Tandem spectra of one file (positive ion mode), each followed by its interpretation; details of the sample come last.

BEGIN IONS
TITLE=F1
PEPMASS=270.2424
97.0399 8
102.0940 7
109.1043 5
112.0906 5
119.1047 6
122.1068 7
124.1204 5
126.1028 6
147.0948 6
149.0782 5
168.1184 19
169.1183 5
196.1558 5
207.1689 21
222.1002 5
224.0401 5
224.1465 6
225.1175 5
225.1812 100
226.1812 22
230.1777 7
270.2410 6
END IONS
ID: Best ion formula, uncertain: C16H32NO2+. Much of the strong signal is not assigned to this ion. Retention 12.2 min.

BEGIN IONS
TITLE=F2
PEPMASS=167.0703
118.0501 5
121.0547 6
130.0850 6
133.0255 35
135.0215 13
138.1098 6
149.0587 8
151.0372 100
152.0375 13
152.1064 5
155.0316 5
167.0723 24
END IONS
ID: Peaks explained: 151.0372 C8H7O3+, 149.0587 C9H9O2+. Best ion formula, uncertain: C9H11O3+. Retention 9.3 min.
Possible structures for C9H10O3 [M+H]+ (probability): 30% Paeonol, COc1ccc(C(C)=O)c(O)c1 | 4% Acetovanillone, COc1cc(C(C)=O)ccc1O | 66% other

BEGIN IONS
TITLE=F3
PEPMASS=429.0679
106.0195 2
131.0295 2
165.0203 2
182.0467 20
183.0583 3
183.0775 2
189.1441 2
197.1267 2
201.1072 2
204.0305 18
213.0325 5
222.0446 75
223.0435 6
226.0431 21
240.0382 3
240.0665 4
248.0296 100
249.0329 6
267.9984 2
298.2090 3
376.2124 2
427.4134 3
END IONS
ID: No confident formula. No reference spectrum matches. Retention 13.9 min.

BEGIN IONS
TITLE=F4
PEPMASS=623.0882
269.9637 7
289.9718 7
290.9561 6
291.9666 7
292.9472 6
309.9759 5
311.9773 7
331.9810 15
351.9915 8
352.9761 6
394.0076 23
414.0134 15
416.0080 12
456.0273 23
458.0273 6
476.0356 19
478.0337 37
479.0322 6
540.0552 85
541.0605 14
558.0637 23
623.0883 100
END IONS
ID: Formula candidates: C18H29N2O18P2+, score 0.10. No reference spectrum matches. Retention 11.5 min.

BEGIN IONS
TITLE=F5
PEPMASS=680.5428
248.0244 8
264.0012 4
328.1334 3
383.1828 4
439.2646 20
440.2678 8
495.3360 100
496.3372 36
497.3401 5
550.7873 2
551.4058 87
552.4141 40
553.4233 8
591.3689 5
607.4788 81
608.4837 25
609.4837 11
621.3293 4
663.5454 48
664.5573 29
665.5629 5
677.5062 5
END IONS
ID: Formula candidates: C35H74N3O9+, score 0.09. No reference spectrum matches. Retention 13.4 min.

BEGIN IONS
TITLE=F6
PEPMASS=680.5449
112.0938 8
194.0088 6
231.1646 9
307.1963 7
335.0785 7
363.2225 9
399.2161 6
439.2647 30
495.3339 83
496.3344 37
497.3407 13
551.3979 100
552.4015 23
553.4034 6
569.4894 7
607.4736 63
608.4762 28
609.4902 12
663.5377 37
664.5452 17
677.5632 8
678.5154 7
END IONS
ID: Formula candidates: C40H74NO7+, score 0.44. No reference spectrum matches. Retention 13.0 min.

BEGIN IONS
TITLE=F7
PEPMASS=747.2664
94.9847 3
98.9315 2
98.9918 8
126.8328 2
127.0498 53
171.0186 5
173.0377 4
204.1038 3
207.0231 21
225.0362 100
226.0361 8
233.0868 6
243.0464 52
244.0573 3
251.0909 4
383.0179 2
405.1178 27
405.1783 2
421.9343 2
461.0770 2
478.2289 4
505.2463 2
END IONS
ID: Formula candidates: C28H47N2O21+, score 0.19. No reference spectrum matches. Retention 5.7 min.

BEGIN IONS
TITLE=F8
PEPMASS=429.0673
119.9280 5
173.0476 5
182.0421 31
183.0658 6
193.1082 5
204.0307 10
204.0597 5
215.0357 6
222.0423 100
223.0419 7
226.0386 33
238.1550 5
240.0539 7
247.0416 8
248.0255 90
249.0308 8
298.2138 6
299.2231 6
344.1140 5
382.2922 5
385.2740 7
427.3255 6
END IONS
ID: Formula candidates: C18H13N4O9+, score 0.08. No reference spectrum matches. Retention 13.5 min.

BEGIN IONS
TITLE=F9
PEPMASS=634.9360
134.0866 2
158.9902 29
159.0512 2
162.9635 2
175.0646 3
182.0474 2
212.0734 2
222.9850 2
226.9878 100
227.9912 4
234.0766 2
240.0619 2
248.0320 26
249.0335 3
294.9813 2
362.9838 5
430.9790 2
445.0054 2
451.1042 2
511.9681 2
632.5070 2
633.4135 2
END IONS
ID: Likely inorganic or metal-containing ion. A better scan would help confirm this. Retention 14.2 min.

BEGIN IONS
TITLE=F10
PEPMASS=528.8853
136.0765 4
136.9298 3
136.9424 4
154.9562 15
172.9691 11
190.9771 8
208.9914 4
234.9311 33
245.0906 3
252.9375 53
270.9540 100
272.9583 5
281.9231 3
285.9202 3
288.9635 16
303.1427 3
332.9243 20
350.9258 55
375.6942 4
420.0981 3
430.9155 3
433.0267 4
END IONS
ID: Likely inorganic or metal-containing ion. Retention 4.8 min.

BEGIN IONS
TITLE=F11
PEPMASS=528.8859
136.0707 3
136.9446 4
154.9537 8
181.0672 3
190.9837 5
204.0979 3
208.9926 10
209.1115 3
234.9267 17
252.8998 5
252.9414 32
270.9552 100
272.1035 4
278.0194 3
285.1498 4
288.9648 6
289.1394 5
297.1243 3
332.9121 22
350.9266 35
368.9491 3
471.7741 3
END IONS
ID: Likely inorganic or metal-containing ion. Retention 4.7 min.

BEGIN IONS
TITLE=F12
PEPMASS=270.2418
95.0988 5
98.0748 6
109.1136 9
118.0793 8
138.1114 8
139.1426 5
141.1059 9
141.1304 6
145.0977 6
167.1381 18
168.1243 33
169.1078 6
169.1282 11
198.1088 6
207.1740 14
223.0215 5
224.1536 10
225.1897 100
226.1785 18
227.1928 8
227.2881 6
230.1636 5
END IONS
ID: Best ion formula, uncertain: C16H32NO2+. A better scan would help confirm this. Much of the strong signal is not assigned to this ion. Retention 12.7 min.

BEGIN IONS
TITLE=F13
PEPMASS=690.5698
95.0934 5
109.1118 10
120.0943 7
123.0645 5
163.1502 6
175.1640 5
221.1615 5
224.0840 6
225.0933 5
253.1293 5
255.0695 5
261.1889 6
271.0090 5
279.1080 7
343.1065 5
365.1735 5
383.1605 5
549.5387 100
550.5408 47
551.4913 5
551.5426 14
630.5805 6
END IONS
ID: Formula candidates: C42H76NO6+, score 0.35. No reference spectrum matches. Retention 12.2 min.

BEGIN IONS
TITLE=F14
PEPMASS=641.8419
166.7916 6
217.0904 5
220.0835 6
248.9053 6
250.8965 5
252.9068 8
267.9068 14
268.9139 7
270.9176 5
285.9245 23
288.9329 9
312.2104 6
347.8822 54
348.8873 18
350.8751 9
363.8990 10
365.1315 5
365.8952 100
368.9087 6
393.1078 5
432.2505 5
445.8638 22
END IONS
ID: Likely inorganic or metal-containing ion. Retention 4.4 min.

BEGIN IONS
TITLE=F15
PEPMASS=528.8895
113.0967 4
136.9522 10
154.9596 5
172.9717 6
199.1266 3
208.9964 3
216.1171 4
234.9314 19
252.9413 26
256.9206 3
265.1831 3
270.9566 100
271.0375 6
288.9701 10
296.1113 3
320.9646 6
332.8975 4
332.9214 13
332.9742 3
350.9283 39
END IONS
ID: Likely inorganic or metal-containing ion. Retention 4.6 min.

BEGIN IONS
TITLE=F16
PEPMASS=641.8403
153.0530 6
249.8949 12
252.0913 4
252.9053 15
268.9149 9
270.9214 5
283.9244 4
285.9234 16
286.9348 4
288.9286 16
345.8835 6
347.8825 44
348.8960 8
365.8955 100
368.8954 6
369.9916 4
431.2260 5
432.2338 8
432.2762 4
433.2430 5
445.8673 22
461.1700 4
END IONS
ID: Likely inorganic or metal-containing ion. Retention 4.3 min.

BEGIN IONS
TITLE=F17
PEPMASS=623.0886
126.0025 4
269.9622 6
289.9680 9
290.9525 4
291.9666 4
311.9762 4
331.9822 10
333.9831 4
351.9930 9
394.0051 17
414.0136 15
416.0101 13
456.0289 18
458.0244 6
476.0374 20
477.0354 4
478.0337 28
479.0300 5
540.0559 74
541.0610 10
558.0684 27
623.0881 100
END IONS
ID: Formula candidates: C18H29N2O18P2+, score 0.09. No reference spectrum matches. Retention 9.9 min.

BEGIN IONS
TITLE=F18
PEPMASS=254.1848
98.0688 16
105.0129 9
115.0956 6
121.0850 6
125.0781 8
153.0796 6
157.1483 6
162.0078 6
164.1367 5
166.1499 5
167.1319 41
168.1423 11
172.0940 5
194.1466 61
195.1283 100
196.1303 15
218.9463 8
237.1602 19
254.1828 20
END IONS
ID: Losses from the precursor: NH3 to 237.1602. No confident formula. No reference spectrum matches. Retention 4.7 min.

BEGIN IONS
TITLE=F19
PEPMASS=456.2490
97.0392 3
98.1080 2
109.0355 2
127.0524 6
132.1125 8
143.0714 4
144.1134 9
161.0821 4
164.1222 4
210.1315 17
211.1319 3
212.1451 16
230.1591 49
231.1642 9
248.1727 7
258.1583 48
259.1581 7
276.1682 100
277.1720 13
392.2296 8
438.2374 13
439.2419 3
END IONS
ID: Losses from the precursor: H2O to 438.2374. By mass alone: 132.1125 C5H14N3O+. No confident formula. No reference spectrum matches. Retention 5.8 min.

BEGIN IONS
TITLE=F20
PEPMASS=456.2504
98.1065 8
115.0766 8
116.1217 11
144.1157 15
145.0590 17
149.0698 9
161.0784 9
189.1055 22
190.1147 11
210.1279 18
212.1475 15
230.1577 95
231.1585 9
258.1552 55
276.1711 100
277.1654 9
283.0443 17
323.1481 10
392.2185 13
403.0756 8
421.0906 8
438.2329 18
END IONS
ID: By mass alone: 145.0590 C5H9N2O3+. No confident formula. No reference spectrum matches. Retention 5.4 min.

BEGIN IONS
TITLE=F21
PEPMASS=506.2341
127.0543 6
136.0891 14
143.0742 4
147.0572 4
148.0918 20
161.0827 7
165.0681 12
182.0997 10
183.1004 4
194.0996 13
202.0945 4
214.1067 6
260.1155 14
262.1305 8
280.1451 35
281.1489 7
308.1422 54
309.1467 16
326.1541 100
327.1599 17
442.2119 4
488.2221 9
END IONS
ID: Formula candidates: C25H36N3O6S+, score 0.10. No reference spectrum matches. Retention 5.2 min.

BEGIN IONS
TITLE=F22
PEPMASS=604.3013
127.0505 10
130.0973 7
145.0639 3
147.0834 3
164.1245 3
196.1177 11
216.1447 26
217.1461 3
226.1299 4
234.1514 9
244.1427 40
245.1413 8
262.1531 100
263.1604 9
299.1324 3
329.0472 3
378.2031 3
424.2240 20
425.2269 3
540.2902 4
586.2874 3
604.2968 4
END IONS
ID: Formula candidates: C34H42N3O7+, score 0.16. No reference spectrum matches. Retention 3.1 min.

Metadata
Species named by the depositors: Colostethus panamansis
Mass spectrometer: maXis
Extract: ethyl acetate
Medium: R2A broth
Setting: ventral skin
Title: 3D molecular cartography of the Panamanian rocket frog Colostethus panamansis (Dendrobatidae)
